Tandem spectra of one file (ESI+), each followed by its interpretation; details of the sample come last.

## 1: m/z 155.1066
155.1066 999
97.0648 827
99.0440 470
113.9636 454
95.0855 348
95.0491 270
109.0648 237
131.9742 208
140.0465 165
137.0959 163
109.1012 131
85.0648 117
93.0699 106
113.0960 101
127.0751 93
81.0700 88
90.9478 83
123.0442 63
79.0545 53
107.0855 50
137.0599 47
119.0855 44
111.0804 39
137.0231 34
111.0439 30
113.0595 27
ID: Likely formula C9H14O2 ([M+H]+, ion C9H15O2+). Estimated probability 0.85. Retention 48 s.
Annotated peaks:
  m/z 79.0545 C6H7+
  m/z 81.0700 C6H9+
  m/z 85.0648 C5H9O+
  m/z 93.0699 C7H9+
  m/z 95.0491 C6H7O+
  m/z 95.0855 C7H11+
  m/z 97.0648 C6H9O+
  m/z 99.0440 C5H7O2+
  m/z 107.0855 C8H11+
  m/z 109.0648 C7H9O+
  m/z 109.1012 C8H13+
  m/z 111.0804 C7H11O+
  m/z 113.0960 C7H13O+
  m/z 119.0855 C9H11+
  m/z 127.0751 C7H11O2+
  m/z 137.0959 C9H13O+
  m/z 155.1066 C9H15O2+ (precursor)

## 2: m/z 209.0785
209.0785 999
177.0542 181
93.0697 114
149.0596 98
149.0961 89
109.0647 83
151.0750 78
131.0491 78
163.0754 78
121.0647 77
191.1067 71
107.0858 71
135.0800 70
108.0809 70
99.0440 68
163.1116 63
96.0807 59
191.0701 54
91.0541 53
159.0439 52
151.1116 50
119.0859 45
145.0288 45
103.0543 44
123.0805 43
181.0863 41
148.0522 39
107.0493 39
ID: Likely formula C9H14O4 ([M+Na]+, ion C9H14NaO4+). Another ion of the same compound would help confirm this. Estimated probability 0.89. Retention 50 s.
Annotated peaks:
  m/z 91.0541 C7H7+
  m/z 93.0697 C7H9+
  m/z 99.0440 C5H7O2+
  m/z 103.0543 C8H7+
  m/z 107.0493 C7H7O+
  m/z 107.0858 C8H11+
  m/z 109.0647 C7H9O+
  m/z 121.0647 C8H9O+
  m/z 123.0805 C8H11O+
  m/z 131.0491 C9H7O+
  m/z 135.0800 C9H11O+
  m/z 149.0596 C9H9O2+
  m/z 151.0750 C9H11O2+
  m/z 209.0785 C9H14NaO4+ (precursor)

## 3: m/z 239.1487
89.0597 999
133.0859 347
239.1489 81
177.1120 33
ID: [M+H]+ of C10H22O6, probably pentaethylene glycol, OCCOCCOCCOCCOCCO. Likely class: Organooxygen compounds. Estimated probability 0.90. Retention 50 s.
Candidates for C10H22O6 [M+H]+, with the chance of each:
  pentaethylene glycol, OCCOCCOCCOCCOCCO 0.90
  not listed 0.10
Annotated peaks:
  m/z 89.0597 C4H9O2+ (piece *CCOCCO)
  m/z 133.0859 C6H13O3+ (piece *CCOCCOCCO)
  m/z 239.1489 C10H23O6+ (precursor)

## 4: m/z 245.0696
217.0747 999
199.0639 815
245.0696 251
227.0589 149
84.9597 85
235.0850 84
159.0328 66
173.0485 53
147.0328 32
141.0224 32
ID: Reads as metal adduct ion. Estimated probability 0.85. Retention 51 s.

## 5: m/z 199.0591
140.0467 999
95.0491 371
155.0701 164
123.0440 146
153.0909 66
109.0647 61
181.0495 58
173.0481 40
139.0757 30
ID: Likely Syringic acid, COc1cc(C(=O)O)cc(OC)c1O or a close isomer (C9H10O5, [M+H]+). Likely class: Benzene and substituted derivatives. Estimated probability 0.78. Retention 52 s.
Candidates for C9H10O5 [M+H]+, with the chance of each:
  Syringic acid, COc1cc(C(=O)O)cc(OC)c1O 0.40
  not listed 0.60
Annotated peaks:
  m/z 95.0491 C6H7O+
  m/z 109.0647 C7H9O+
  m/z 123.0440 C7H7O2+
  m/z 140.0467 C7H8O3+•
  m/z 155.0701 C8H11O3+
  m/z 181.0495 C9H9O4+

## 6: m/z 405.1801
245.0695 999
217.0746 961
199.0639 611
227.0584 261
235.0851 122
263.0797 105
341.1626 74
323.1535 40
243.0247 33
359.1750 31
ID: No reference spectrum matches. Formula candidates: C16H29N4O6S+ (75% of fragment height). Retention 52 s.

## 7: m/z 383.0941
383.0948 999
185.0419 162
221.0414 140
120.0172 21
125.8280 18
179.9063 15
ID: Ion formula probably C15H20NaO10+. Estimated probability 0.62. Retention 54 s.
Candidates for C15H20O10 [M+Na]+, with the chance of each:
  Glucosyringic acid, COc1cc(C(=O)O)cc(OC)c1OC1OC(CO)C(O)C(O)C1O 0.14
  COc1cc(C(=O)OC2OC(CO)C(O)C(O)C2O)cc(O)c1OC 0.04
  Benzoic acid + 1O, 2MeO, O-Hex, COc1cc(C(=O)OC2OC(CO)C(O)C(O)C2O)cc(OC)c1O 0.04
  not listed 0.78
Annotated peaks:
  m/z 185.0419 C6H10NaO5+
  m/z 221.0414 C9H10NaO5+
  m/z 383.0948 C15H20NaO10+ (precursor)

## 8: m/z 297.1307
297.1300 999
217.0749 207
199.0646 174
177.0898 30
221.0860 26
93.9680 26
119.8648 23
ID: Ion formula C13H22NaO6+; adduct and structure open. Another ion of the same compound would help confirm this. Retention 54 s.

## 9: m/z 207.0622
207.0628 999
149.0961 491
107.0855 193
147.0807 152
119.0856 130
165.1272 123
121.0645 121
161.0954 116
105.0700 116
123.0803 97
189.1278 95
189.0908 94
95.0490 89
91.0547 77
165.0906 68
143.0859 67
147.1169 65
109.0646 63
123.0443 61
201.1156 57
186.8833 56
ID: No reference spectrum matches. No confident formula. By mass alone: 123.0803 C8H11O+, 123.0443 C7H7O2+, 121.0645 C8H9O+, 109.0646 C7H9O+, 107.0855 C8H11+, 105.0700 C8H9+, 95.0490 C6H7O+, 91.0547 C7H7+. Often a marker: 91.0547 (benzyl or tropylium); isomers are possible. Retention 59 s.

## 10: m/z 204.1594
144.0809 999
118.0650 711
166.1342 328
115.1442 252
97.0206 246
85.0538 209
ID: Ion formula probably C10H22NO3+. Retention 65 s.

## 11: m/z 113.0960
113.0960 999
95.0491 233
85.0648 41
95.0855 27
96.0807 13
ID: Likely formula C7H12O ([M+H]+, ion C7H13O+). Retention 66 s.

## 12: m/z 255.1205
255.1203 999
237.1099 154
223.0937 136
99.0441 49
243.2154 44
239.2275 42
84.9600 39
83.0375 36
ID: Ion formula probably C11H20NaO5+. Estimated probability 0.83. Retention 69 s.
Annotated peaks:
  m/z 99.0441 C5H7O2+
  m/z 223.0937 C10H16NaO4+
  m/z 237.1099 C11H18NaO4+
  m/z 255.1203 C11H20NaO5+ (precursor)

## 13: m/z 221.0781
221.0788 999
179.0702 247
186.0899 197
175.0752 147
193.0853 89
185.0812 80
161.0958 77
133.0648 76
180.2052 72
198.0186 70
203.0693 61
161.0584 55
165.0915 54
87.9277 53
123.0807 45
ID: Ion formula probably C10H14NaO4+. A better scan would help confirm this. Retention 75 s.

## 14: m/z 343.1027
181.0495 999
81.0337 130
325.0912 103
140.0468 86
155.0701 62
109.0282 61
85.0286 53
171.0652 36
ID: [M+H-H2O]+ of C15H20O10; a weak lead is COc1cc(C(=O)OCC2OC(O)C(O)C(O)C2O)cc(OC)c1O or something close to it. Likely class: Tannins. Estimated probability 0.59. Retention 93 s.
Candidates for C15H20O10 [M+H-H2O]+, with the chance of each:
  COc1cc(C(=O)OCC2OC(O)C(O)C(O)C2O)cc(OC)c1O 0.59
  Benzoic acid + 1O, 2MeO, O-Hex, COc1cc(C(=O)OC2OC(CO)C(O)C(O)C2O)cc(OC)c1O 0.05
  not listed 0.36
Annotated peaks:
  m/z 81.0337 C5H5O+
  m/z 85.0286 C4H5O2+
  m/z 109.0282 C6H5O2+
  m/z 155.0701 C8H11O3+
  m/z 181.0495 C9H9O4+
  m/z 325.0912 C15H17O8+

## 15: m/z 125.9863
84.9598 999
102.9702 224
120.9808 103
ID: Reads as calcium adduct ion (CaC3H4NO2+). Estimated probability 0.65. Retention 95 s.

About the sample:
Source given for the study: Homo sapiens
MS platform: Q Exactive
Extract: ethanol
Setting: house
Material: surface swab
Data set: Homechem LCMS data
